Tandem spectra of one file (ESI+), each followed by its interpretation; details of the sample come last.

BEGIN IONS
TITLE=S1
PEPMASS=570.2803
72.083 14
86.098 27 C5H12N+
89.063 14
133.080 14
161.093 14
185.128 14
342.186 41
342.206 68
342.219 27
371.225 27
385.274 100 C25H37O3+ (C3H8NO6P lost)
385.299 41
455.286 27
570.273 27
END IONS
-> A weak lead: LPS 22:6, C28H44NO9P, [M+H]+. This scan alone may not settle the call. The spectrum may be mixed. Eluted at 3.8 min.

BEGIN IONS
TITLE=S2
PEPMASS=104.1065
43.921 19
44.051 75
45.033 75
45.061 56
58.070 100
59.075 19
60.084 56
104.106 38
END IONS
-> Ion formula probably C5H14NO+. Much of the strong signal is not assigned to this ion. Eluted at 3.8 min.

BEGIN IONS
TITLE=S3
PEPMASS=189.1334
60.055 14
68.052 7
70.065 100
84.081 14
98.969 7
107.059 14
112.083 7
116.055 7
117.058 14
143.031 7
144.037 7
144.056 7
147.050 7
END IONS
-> Fragments with one fitting formula: 84.081 C5H10N+, 70.065 C4H8N+. Formula: undetermined. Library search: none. Eluted at 3.8 min.

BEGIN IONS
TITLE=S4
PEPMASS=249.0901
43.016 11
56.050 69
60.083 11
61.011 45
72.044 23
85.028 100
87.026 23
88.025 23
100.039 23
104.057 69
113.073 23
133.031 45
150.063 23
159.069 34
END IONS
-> Fragments with one fitting formula: 72.044 C3H6NO+, 56.050 C3H6N+. Formula: undetermined. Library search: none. Eluted at 3.8 min.

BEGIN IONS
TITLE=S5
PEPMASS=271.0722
70.065 26 C4H8N+
86.095 13 C5H12N+ (C6H3NO4S lost)
116.069 26 C5H10NO2+ (C6H5NO2S lost)
134.060 26 C8H8NO+ (C3H7NO3S lost)
149.074 13
152.069 100 C8H10NO2+ (C3H5NO2S lost)
158.078 13
176.083 13
219.071 26
220.087 13
END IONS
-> Tentatively Cc1ncc(CO)c(C2NC(C(=O)O)CS2)c1O (C11H14N2O4S, [M+H]+). This scan alone may not settle the call. Eluted at 3.8 min.
Possible structures for C11H14N2O4S [M+H]+ (probability): Cc1ncc(CO)c(C2NC(C(=O)O)CS2)c1O 0.51; Cc1ncc(CO)c(C=NC(CS)C(=O)O)c1O (in silico) 0.05; other 0.44

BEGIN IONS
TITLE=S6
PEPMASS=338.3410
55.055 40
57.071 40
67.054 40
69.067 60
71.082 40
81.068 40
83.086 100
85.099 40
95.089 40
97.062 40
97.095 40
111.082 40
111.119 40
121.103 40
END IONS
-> Composition C22H44NO+; not identified further. Much of the strong signal is not assigned to this ion. Eluted at 3.8 min.

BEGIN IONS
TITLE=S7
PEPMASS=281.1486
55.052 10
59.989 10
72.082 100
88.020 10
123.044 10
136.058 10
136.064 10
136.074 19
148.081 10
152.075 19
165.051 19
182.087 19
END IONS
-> Ion formula probably C14H21N2O4+. Eluted at 3.8 min.

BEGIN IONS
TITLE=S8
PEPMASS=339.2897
57.033 50 C3H5O+
57.070 100 C4H9+
67.054 50 C5H7+
71.086 100 C5H11+
79.048 50
81.070 100 C6H9+
83.088 100
84.086 50
93.076 50
95.080 50
97.099 50
110.104 50
111.117 50 C8H15+
135.117 100 C10H15+
END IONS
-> Ion formula probably C21H39O3+. Eluted at 3.8 min.

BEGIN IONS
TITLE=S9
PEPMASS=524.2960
57.069 7 C4H9+
83.084 7
88.037 14
106.050 7 C3H8NO3+
247.253 7
338.238 7
339.288 100 C21H39O3+ (C3H8NO6P lost)
339.324 13 C22H43O2+ (C2H4NO7P lost)
352.272 7 C17H38NO6+ (C7H9O3P lost)
END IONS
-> Composition C24H47NO9P+; not identified further. Likely class: Glycerophospholipids. This scan alone may not settle the call. Eluted at 3.8 min.

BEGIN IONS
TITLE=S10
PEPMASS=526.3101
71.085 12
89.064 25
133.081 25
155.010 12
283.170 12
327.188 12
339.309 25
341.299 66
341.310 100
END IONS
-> Composition C24H49NO9P+; not identified further. This scan alone may not settle the call. Eluted at 3.8 min.

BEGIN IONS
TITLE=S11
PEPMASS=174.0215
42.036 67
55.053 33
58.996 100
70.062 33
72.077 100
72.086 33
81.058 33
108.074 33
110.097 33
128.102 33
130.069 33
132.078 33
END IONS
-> Composition C6H8NO3S+; not identified further. Another ion of the same compound would help confirm this. Much of the strong signal is not assigned to this ion. Eluted at 3.9 min.

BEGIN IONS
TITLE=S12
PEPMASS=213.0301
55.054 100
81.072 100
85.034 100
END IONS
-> Composition C6H10N2NaO3S+; not identified further. Another ion of the same compound would help confirm this. Eluted at 3.9 min.

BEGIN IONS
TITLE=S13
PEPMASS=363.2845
67.053 50
72.082 50
95.087 100 C7H11+
121.103 50
END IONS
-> Ion formula probably C21H40NaO3+. Another ion of the same compound would help confirm this. Eluted at 3.9 min.

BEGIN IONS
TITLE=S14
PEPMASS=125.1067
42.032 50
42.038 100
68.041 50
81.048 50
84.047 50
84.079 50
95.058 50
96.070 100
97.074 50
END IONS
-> Ion formula probably C7H13N2+. Much of the strong signal is not assigned to this ion. Eluted at 3.9 min.

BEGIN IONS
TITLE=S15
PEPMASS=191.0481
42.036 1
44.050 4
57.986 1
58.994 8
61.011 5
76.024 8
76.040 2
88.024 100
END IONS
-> Composition C6H11N2O3S+; not identified further. This scan alone may not settle the call. Much of the strong signal is not assigned to this ion. Eluted at 3.9 min.

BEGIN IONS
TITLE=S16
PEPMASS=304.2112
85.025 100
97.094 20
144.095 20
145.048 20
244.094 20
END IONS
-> Composition C15H30NO5+; not identified further. This scan alone may not settle the call. Much of the strong signal is not assigned to this ion. Eluted at 3.9 min.

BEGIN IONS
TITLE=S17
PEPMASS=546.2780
189.982 8
207.992 24
208.012 8
339.265 8
339.290 16 C21H39O3+
341.289 8
341.305 8 C21H41O3+
341.320 16
361.256 8 C19H37O6+ (C5H9NNaO3P lost)
361.290 8
441.235 41 C21H39NaO6P+ (C3H7NO3 lost)
459.216 24 C22H36O8P+ (C2H10NNaO lost)
459.252 100
546.279 52 C24H46NNaO9P+ precursor
END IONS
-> Probably LPS 18:1, C24H46NO9P, as [M+Na]+. Eluted at 3.9 min.

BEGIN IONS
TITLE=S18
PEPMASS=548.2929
88.034 9
88.043 18
106.049 18 C3H8NO3+
106.056 9
120.963 9
173.031 9
189.980 9
195.002 9 C3H9NaO6P+
207.985 18
207.998 36 C3H8NNaO6P+
341.299 45
363.278 27
443.259 45
461.254 100
END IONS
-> A weak lead: LPS 18:0, C24H48NO9P, [M+Na]+. This scan alone may not settle the call. Eluted at 3.9 min.

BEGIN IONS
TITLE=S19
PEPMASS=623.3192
184.065 16
283.019 92
283.035 16
310.209 8
341.289 24
363.283 8 C21H40NaO3+
405.208 8
443.244 8
481.218 8
536.158 8
605.285 8
623.315 100 C27H53NaO12P+ precursor
END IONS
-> A weak lead: LPI 18:0, C27H53O12P, [M+Na]+. This scan alone may not settle the call. Eluted at 3.9 min.

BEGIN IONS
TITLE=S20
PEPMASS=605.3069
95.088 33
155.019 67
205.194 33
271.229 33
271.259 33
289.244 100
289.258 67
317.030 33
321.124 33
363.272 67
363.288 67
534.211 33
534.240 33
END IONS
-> Ion formula probably C27H51NaO11P+. Another ion of the same compound would help confirm this. The spectrum may be mixed. Eluted at 3.9 min.

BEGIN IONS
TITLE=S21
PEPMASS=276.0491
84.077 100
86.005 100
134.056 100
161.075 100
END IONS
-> Ion formula probably C9H11KN5O3+. Another ion of the same compound would help confirm this. Eluted at 4.0 min.

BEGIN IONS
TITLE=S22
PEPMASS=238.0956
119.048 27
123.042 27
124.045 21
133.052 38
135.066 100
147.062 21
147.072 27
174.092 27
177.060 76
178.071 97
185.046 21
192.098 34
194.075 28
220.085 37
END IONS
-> Neutral losses: H2O to 220.085. Formula: undetermined. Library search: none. Eluted at 4.0 min.

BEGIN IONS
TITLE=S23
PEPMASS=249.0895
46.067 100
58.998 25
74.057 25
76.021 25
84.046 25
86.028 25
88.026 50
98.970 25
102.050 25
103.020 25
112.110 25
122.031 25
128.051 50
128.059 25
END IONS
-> Ion formula probably C9H17N2O4S+. This scan alone may not settle the call. Eluted at 4.0 min.

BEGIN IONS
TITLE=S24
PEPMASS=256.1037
56.050 18 C3H6N+
83.048 100
86.032 18
111.026 18
112.052 68
113.044 18
114.028 23 C3H4N3O2+ (C6H10N2O2 lost)
137.043 54
138.033 23
156.042 36
180.051 55 C6H6N5O2+ (C3H8O2 lost)
188.098 83
213.105 59
256.103 99 C9H14N5O4+ precursor
END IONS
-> Ion formula probably C9H14N5O4+. Another ion of the same compound would help confirm this. Eluted at 4.0 min.

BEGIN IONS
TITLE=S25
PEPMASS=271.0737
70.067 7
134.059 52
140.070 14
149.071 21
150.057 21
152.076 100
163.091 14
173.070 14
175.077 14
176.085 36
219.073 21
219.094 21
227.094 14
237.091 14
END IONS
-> Composition C11H15N2O4S+; not identified further. This scan alone may not settle the call. Eluted at 4.0 min.

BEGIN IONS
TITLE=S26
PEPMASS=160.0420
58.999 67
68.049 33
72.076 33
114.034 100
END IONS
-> Ion formula probably C6H10NO2S+. This scan alone may not settle the call. Eluted at 4.0 min.

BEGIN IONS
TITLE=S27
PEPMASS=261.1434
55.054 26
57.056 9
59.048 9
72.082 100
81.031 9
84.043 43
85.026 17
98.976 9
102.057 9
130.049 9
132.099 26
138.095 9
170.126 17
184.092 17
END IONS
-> C11H21N2O5+; most likely C11H20N2O5 as [M+H]+. No structure assigned. Eluted at 4.0 min.

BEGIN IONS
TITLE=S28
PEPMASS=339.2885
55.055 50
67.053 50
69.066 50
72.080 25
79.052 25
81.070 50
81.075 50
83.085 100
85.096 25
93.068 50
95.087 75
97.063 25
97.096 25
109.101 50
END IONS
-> Fragments with one fitting formula: 109.101 C8H13+, 95.087 C7H11+, 83.085 C6H11+, 81.070 C6H9+, 72.080 C4H10N+, 55.055 C4H7+. Formula: undetermined. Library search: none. Eluted at 4.1 min.

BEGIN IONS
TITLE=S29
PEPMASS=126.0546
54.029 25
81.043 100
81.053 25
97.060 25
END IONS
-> Ion formula probably C6H8NO2+. Much of the strong signal is not assigned to this ion. The spectrum may be mixed. Eluted at 4.1 min.

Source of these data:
Organism or sample type: Homo sapiens
Instrument: ABI Sciex 6600 TripleTOF
Study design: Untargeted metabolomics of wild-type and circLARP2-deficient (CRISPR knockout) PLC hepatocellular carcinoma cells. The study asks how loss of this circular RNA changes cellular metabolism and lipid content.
Material: Cultured cells
Strain: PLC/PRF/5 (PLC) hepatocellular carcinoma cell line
Genotype: wild type
Sample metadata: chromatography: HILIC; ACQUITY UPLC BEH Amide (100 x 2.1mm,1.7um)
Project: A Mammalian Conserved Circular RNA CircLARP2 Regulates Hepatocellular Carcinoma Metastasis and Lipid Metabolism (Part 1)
